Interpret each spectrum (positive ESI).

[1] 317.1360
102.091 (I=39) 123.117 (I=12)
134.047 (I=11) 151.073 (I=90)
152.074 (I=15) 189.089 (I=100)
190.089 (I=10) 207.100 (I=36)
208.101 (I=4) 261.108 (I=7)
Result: By mass alone: 123.117 C9H15+, 102.091 C5H12NO+. Elutes at 185 s.

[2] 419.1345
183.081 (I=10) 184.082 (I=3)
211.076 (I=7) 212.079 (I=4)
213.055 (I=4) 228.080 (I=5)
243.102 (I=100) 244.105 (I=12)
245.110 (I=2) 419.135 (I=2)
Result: Ion formula probably C21H23O9+. Elutes at 254 s.

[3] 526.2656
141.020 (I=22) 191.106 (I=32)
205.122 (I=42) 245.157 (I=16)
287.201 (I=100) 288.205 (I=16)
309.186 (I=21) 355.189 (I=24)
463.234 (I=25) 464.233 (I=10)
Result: Ion formula probably C26H40NO10+. This ion alone may not settle the call. Elutes at 361 s.

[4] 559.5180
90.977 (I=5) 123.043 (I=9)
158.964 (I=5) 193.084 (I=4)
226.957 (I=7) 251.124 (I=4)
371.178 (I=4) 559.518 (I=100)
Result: Ion formula probably C34H68N2NaO2+. This ion alone may not settle the call. Elutes at 724 s.

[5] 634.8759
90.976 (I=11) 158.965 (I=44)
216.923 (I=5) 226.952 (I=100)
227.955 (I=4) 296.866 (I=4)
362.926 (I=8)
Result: Likely inorganic or metal-containing ion. Elutes at 790 s.

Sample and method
Organism or sample type: Homo sapiens
MS platform: maXis
Extract: ethanol-water (9:1)
Material: blood plasma
Method: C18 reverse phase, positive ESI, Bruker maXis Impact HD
Clinical group: AIDS
Project: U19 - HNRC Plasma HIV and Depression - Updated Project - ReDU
